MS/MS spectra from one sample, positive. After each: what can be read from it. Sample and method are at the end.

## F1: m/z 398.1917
398.1905	100 <precursor>
70.0654	50 <C4H8N+>
72.0810	37 <C4H10N+>
110.0713	29 <C5H8N3+>
86.0965	28 <C5H12N+>
71.0858	20 <C5H11+>
129.0548	18 <C6H9O3+>
111.0439	17 <C6H7O2+>
156.0768	16 <C6H10N3O2+>
84.0809	15 <C5H10N+>
215.1391	14 <C10H19N2O3+>
101.0598	13 <C5H9O2+>
129.1020	12 <C6H13N2O+>
130.0859	11 <C6H12NO2+>
ID: Best ion formula, uncertain: C18H28N3O7+. Estimated probability 0.74. Retention time: 1.8 min.

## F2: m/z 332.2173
173.1284	100 <C8H17N2O2+>
201.1232	25 <C9H17N2O3+>
72.0810	17 <C4H10N+>
101.0710	16 <C4H9N2O+>
149.0597	10 <C9H9O2+>
174.1324	10
86.0965	8 <C5H12N+>
74.0603	8 <C3H8NO+>
128.1068	6 <C7H14NO+>
129.1019	6 <C6H13N2O+>
187.1441	5 <C9H19N2O2+>
70.0654	4
84.0811	4
84.0444	3
ID: C15H30N3O5+; most likely C15H29N3O5 as [M+H]+. No structure assigned. Estimated probability 0.97. Retention time: 1.8 min.
Candidates for C15H29N3O5 [M+H]+, with the chance of each: Thr-Val-Leu, CC(C)CC(NC(=O)C(NC(=O)C(N)C(C)O)C(C)C)C(=O)O (0.20) | Thr-Val-Ile, CCC(C)C(NC(=O)C(NC(=O)C(N)C(C)O)C(C)C)C(=O)O (0.14) | none of these (0.66)

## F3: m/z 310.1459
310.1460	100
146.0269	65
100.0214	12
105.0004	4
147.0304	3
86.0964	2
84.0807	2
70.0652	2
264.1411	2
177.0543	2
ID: Tentative formulas, best first: C16H24NO3S+ 0.72. If right, neutral C16H23NO3S, [M+H]+. Assuming C16H24NO3S+: fragment formulas: 146.0269 C5H8NO2S+, 105.0004 C3H5O2S+, 100.0214 C4H6NS+. Retention time: 1.7 min.

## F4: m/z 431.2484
86.0964	100 <C5H12N+>
72.0810	58 <C4H10N+>
70.0655	26 <C4H8N+>
84.0807	16 <C5H10N+>
140.0683	14 <C5H8N4O+•>
116.0703	14 <C5H10NO2+>
175.0357	12 <C5H7N2O5+>
199.1799	11 <C11H23N2O+>
157.1332	11 <C8H17N2O+>
129.1022	11 <C6H13N2O+>
84.0443	11 <C4H6NO+>
243.1325	9 <C11H19N2O4+>
171.1125	6 <C8H15N2O2+>
132.1015	5 <C6H14NO2+>
ID: Tentatively CCC(C)C(N)C(=O)NC(C)C(=O)NC(C(=O)NC(CCC(=O)O)C(=O)O)C(C)C or a related isomer (C19H34N4O7, [M+H]+). Estimated probability 0.51. Retention time: 1.9 min.

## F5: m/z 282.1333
84.0807	100 <C5H10N+>
86.0965	97 <C5H12N+>
237.0759	77 <C12H13O5+>
70.0654	72 <C4H8N+>
282.1371	69
72.0810	52 <C4H10N+>
69.0702	44 <C5H9+>
219.0663	23 <C12H11O4+>
120.0806	22 <C8H10N+>
134.0964	22 <C9H12N+>
129.1018	21
89.0596	21 <C4H9O2+>
96.0445	19 <C5H6NO+>
81.0700	18 <C6H9+>
ID: C14H20NO5+; most likely C14H19NO5 as [M+H]+. No structure assigned. This scan alone may not settle the call. Estimated probability 0.72. Retention time: 1.8 min.

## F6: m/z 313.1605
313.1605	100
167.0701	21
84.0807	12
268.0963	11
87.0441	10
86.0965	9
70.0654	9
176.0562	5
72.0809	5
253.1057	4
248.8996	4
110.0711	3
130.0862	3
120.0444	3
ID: Low-mass fragments fit 87.0441 C4H7O2+, 86.0965 C5H12N+, 84.0807 C5H10N+, 72.0809 C4H10N+, 70.0654 C4H8N+. Often a marker: 86.0965 (leucine or isoleucine immonium), 84.0807 (lysine or pipecolate immonium), 70.0654 (proline immonium); isomers are possible. Retention time: 1.9 min.

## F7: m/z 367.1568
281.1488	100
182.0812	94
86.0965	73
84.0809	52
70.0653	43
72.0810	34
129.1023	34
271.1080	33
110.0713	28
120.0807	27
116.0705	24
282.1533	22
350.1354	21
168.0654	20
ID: Low-mass fragments fit 120.0807 C8H10N+, 116.0705 C5H10NO2+, 86.0965 C5H12N+, 84.0809 C5H10N+, 72.0810 C4H10N+, 70.0653 C4H8N+. Often a marker: 120.0807 (phenylalanine immonium), 86.0965 (leucine or isoleucine immonium), 84.0809 (lysine or pipecolate immonium); isomers are possible. Retention time: 1.9 min.

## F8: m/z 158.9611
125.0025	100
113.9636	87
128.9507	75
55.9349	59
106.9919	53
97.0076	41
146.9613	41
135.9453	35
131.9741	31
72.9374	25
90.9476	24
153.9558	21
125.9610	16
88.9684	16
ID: Likely inorganic or metal-containing ion. Estimated probability 0.80. Retention time: 1.9 min.

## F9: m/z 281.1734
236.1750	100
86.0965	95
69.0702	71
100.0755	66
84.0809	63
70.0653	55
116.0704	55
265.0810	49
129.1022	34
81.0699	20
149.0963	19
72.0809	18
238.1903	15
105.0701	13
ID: Low-mass fragments fit 116.0704 C5H10NO2+, 105.0701 C8H9+, 86.0965 C5H12N+, 84.0809 C5H10N+, 81.0699 C6H9+, 72.0809 C4H10N+, 70.0653 C4H8N+, 69.0702 C5H9+. Often a marker: 86.0965 (leucine or isoleucine immonium), 84.0809 (lysine or pipecolate immonium), 70.0653 (proline immonium); isomers are possible. Retention time: 1.7 min.

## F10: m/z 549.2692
70.0654	100 <C4H8N+>
331.1606	77 <C13H23N4O6+>
155.0812	47 <C7H11N2O2+>
242.1131	24 <C10H16N3O4+>
86.0964	21 <C5H12N+>
313.1488	17 <C13H21N4O5+>
72.0810	15 <C4H10N+>
120.0803	14 <C8H10N+>
159.0772	12 <C6H11N2O3+>
191.1178	9 <C11H15N2O+>
177.0864	7 <C6H13N2O4+>
84.0807	6 <C5H10N+>
127.0864	6 <C6H11N2O+>
84.0445	6 <C4H6NO+>
ID: Best ion formula, uncertain: C30H37N4O6+. Another ion of the same compound would help confirm this. Estimated probability 0.61. Retention time: 1.9 min.

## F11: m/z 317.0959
158.0438	100
159.1127	84
182.0421	44 <C6H9NNaO4+>
86.0964	38 <C5H12N+>
72.0810	37 <C4H10N+>
173.1285	36
187.1075	33
116.0705	31 <C5H10NO2+>
156.0631	29 <C5H11NNaO3+>
70.0654	18 <C4H8N+>
84.0807	14 <C5H10N+>
146.0598	14
87.0553	10 <C3H7N2O+>
184.0229	9
ID: Best ion formula, uncertain: C11H14N6NaO4+. Estimated probability 0.59. Retention time: 1.7 min.

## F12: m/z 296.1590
296.1586	100 <precursor>
232.9281	23
134.0961	17 <C9H12N+>
84.0809	16 <C5H10N+>
86.0964	14 <C5H12N+>
162.1030	12 <C9H12N3+>
70.0656	11 <C4H8N+>
120.0805	10 <C8H10N+>
250.9385	8
110.0711	7 <C5H8N3+>
197.1288	6 <C10H17N2O2+>
95.0856	6 <C7H11+>
72.0810	4 <C4H10N+>
204.9329	3
ID: Composition C14H22N3O4+; not identified further. This scan alone may not settle the call. Estimated probability 0.90. Retention time: 1.9 min.
Candidates for C14H18N2O4 [M+NH4]+, with the chance of each: tyrosyl-proline, NC(Cc1ccc(O)cc1)C(=O)N1CCCC1C(=O)O (0.12) | prolyltyrosine, O=C(O)C(Cc1ccc(O)cc1)NC(=O)C1CCCN1 (0.04) | none of these (0.84)

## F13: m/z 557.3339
191.0701	100 <C11H11O3+>
557.3329	57 <precursor>
129.1385	34 <C7H17N2+>
112.1120	33 <C7H14N+>
248.1276	24 <C14H18NO3+>
192.0735	11
84.0807	10 <C5H10N+>
98.0964	9 <C6H12N+>
393.2467	9 <C20H33N4O4+>
70.0654	8 <C4H8N+>
151.0752	8 <C9H11O2+>
72.0809	7 <C4H10N+>
155.1180	6 <C8H15N2O+>
378.2394	6 <C20H32N3O4+>
ID: Best ion formula, uncertain: C30H45N4O6+. Estimated probability 0.56. Retention time: 1.9 min.

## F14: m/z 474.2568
72.0810	100 <C4H10N+>
86.0964	62 <C5H12N+>
70.0654	25 <C4H8N+>
243.1334	22 <C11H19N2O4+>
214.1185	20 <C9H16N3O3+>
84.0445	15 <C4H6NO+>
84.0809	14 <C5H10N+>
169.0971	14 <C8H13N2O2+>
229.1189	14 <C10H17N2O4+>
102.0549	13 <C4H8NO2+>
201.1240	13 <C9H17N2O3+>
197.0919	12 <C9H13N2O3+>
132.1014	7 <C6H14NO2+>
244.0907	6
ID: Best ion formula, uncertain: C20H36N5O8+. Estimated probability 0.51. Retention time: 1.7 min.

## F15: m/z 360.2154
86.0964	100 <C5H12N+>
72.0811	60 <C4H10N+>
132.1018	56 <C6H14NO2+>
183.1125	50 <C9H15N2O2+>
201.1236	41 <C9H17N2O3+>
70.0654	24 <C4H8N+>
84.0808	22 <C5H10N+>
118.0864	19 <C5H12NO2+>
102.0546	15 <C4H8NO2+>
129.1026	15 <C6H13N2O+>
211.1078	15 <C10H15N2O3+>
84.0443	12 <C4H6NO+>
116.0705	11 <C5H10NO2+>
120.0808	10 <C8H10N+>
ID: Tentatively Glu-Val-Ile, CCC(C)C(NC(=O)C(NC(=O)C(N)CCC(=O)O)C(C)C)C(=O)O or a related isomer (C16H29N3O6, [M+H]+). Estimated probability 0.52. Retention time: 1.8 min.
Candidates for C16H29N3O6 [M+H]+, with the chance of each: Glu-Val-Ile, CCC(C)C(NC(=O)C(NC(=O)C(N)CCC(=O)O)C(C)C)C(=O)O (0.25) | Glu-Val-Leu, CC(C)CC(NC(=O)C(NC(=O)C(N)CCC(=O)O)C(C)C)C(=O)O (0.13) | none of these (0.62)

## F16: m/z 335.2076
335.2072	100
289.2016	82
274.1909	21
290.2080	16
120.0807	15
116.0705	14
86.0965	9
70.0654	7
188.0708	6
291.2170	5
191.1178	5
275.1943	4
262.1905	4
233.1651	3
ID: Tentative formulas, best first: C17H27N4O3+ 0.64. If right, neutral C17H26N4O3, [M+H]+. Assuming C17H27N4O3+: fragments: 291.2170 C16H27N4O+, 289.2016 C16H25N4O+, 274.1909 C16H24N3O+, 262.1905 C15H24N3O+, 191.1178 C11H15N2O+, 188.0708 C11H10NO2+, 120.0807 C8H10N+, 116.0705 C5H10NO2+, 86.0965 C5H12N+, 70.0654 C4H8N+. Neutral losses: CH2O2 to 289.2016. Retention time: 1.9 min.

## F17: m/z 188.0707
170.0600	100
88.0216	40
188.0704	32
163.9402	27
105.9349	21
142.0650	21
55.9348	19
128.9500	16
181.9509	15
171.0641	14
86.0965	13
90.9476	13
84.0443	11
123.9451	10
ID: Composition C11H10NO2+; not identified further. Possibly formed in the source. Some main peaks are unassigned, so the spectrum may be mixed. Retention time: 1.7 min.

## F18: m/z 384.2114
384.2121	100 <precursor>
86.0965	36 <C5H12N+>
338.2069	33 <C17H28N3O4+>
70.0654	25 <C4H8N+>
293.1859	24 <C16H25N2O3+>
72.0810	21 <C4H10N+>
110.0712	20 <C5H8N3+>
84.0807	18 <C5H10N+>
156.0770	15 <C6H10N3O2+>
129.1019	12 <C6H13N2O+>
116.0704	11 <C5H10NO2+>
120.0806	11 <C8H10N+>
140.0681	10
366.2014	10 <C18H28N3O5+>
ID: C18H30N3O6+; most likely C18H29N3O6 as [M+H]+. No structure assigned. Estimated probability 0.75. Retention time: 1.8 min.
Candidates for C18H29N3O6 [M+H]+, with the chance of each: CCCNC(=O)C1OC1C(=O)NC(C(=O)N1CCCC1C(=O)O)C(C)CC (0.19) | none of these (0.81)

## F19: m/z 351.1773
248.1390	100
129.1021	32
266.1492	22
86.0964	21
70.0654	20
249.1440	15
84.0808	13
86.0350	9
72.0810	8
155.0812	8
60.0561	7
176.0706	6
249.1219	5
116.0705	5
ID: C14H28N3O5S+; most likely C14H27N3O5S as [M+H]+. No structure assigned. What was isolated is the M+1 isotope of that ion. Estimated probability 0.75. Retention time: 1.8 min.

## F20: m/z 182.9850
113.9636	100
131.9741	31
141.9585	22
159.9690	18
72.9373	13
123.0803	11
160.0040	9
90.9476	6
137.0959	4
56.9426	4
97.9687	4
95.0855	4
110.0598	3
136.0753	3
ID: Likely inorganic or metal-containing ion. Estimated probability 0.80. Retention time: 1.9 min.

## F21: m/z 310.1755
100.0756	100 <C5H10NO+>
310.1749	60 <precursor>
264.1707	15
70.0654	13 <C4H8N+>
177.0546	11
86.0966	11 <C5H12N+>
84.0808	9 <C5H10N+>
265.1772	9
110.0711	9 <C5H8N3+>
72.0811	7 <C4H10N+>
129.1021	7 <C6H13N2O+>
288.1815	6
156.0770	4 <C6H10N3O2+>
293.1458	4 <C13H22N2NaO4+>
ID: Best ion formula, uncertain: C13H25N3NaO4+. Estimated probability 0.59. Retention time: 1.8 min.

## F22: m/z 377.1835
70.0654	100 <C4H8N+>
86.0964	73 <C5H12N+>
323.1961	59
72.0811	39 <C4H10N+>
84.0807	38 <C5H10N+>
120.0806	38 <C8H10N+>
315.0846	35
343.1286	32
188.0700	32 <C11H10NO2+>
200.1284	30 <C10H18NO3+>
164.1071	27 <C10H14NO+>
301.1170	27
263.1378	25 <C14H19N2O3+>
116.0705	21 <C5H10NO2+>
ID: C15H29N4O5S+; most likely C15H28N4O5S as [M+H]+. No structure assigned. This scan alone may not settle the call. Estimated probability 0.87. Retention time: 1.9 min.

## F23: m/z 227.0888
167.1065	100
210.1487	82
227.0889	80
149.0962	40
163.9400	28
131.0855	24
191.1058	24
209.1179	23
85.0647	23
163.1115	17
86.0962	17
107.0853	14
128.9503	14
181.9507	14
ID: No annotation. Retention time: 1.8 min.

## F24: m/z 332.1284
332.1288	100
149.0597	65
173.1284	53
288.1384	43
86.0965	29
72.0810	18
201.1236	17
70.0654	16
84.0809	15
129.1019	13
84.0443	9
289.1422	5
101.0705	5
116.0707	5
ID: Neutral losses: CO2 to 288.1384. Low-mass fragments fit 116.0707 C5H10NO2+, 101.0705 C4H9N2O+, 86.0965 C5H12N+, 84.0809 C5H10N+, 84.0443 C4H6NO+, 72.0810 C4H10N+, 70.0654 C4H8N+. Often a marker: 86.0965 (leucine or isoleucine immonium), 84.0809 (lysine or pipecolate immonium), 70.0654 (proline immonium); isomers are possible. Retention time: 1.7 min.

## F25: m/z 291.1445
70.0654	100 <C4H8N+>
112.0868	54 <C5H10N3+>
132.0840	35
84.0808	14 <C5H10N+>
291.1447	12 <precursor>
71.0687	4
274.2012	4
86.0965	3
72.0811	3
133.0873	3
113.0905	3
ID: Best ion formula, uncertain: C14H19N4O3+. The call may need more than this one scan. Estimated probability 0.57. Retention time: 1.9 min.
Candidates for C14H18N4O3 [M+H]+, with the chance of each: N=C(N)NCC(O)CC(=O)NC(=O)C=Cc1ccccc1 (in silico) (0.11) | none of these (0.89)

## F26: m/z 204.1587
144.1382	100 <C8H18NO+>
86.0965	49 <C5H12N+>
204.1592	25 <precursor>
143.1178	22
146.1175	21 <C7H16NO2+>
126.0549	21
60.0448	19 <C2H6NO+>
139.0755	18
138.0547	18
139.9817	17
62.0604	12 <C2H8NO+>
84.0443	12 <C4H6NO+>
163.9398	11
128.9506	11
ID: C10H22NO3+; most likely C10H21NO3 as [M+H]+. No structure assigned. Estimated probability 0.84. Retention time: 1.7 min.

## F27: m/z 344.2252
72.0810	100
89.0597	99 <C4H9O2+>
86.0964	82
133.0859	63 <C6H13O3+>
186.1238	45
84.0808	45
70.0653	31
327.1997	26 <C14H31O8+>
159.1128	23
98.0962	20
177.1121	20 <C8H17O4+>
163.0755	19 <C10H11O2+>
214.1187	19
142.0867	18
ID: Composition C14H34NO8+; not identified further. Likely class: Organooxygen compounds. This scan alone may not settle the call. Estimated probability 0.91. Retention time: 1.8 min.

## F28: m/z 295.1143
136.0616	100 <C5H6N5+>
162.0410	55 <C6H4N5O+>
136.0754	46 <C8H10NO+>
134.0811	34 <C5H12NO3+>
86.0966	12 <C5H12N+>
116.0702	10 <C5H10NO2+>
295.1147	6 <precursor>
124.0868	6 <C6H10N3+>
84.0809	6 <C5H10N+>
137.0650	4
70.0654	4
204.0434	4
74.0602	4
137.0791	3
ID: C11H15N6O4+; most likely C11H14N6O4 as [M+H]+. No structure assigned. Estimated probability 0.80. Retention time: 1.7 min.

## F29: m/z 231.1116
118.0497	100
72.0810	66 <C4H10N+>
158.0964	51 <C11H12N+>
132.1017	28
72.0446	26 <C3H6NO+>
214.0863	20 <C13H12NO2+>
188.0702	17 <C11H10NO2+>
130.0862	12
231.1136	10 <precursor>
84.0809	9 <C5H10N+>
130.0649	9 <C9H8N+>
168.0810	9 <C12H10N+>
159.0998	7
86.0965	7
ID: [M+H]+ of C13H14N2O2; best candidate, uncertain: Tetrahydroharman-3-carboxylic acid, CC1NC(C(=O)O)Cc2c1[nH]c1ccccc21. Likely class: Harmala alkaloids. Estimated probability 0.52. Retention time: 1.7 min.
Candidates for C13H14N2O2 [M+H]+, with the chance of each: Tetrahydroharman-3-carboxylic acid, CC1NC(C(=O)O)Cc2c1[nH]c1ccccc21 (0.52) | none of these (0.48)

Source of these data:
Species: Mus musculus
MS platform: Q Exactive
Strain: C57BL/6N
Method: C18 UHPLC, Q Exactive, positive mode
Material: feces
Title: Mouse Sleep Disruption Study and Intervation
Tags: Sleep Disruption
MassIVE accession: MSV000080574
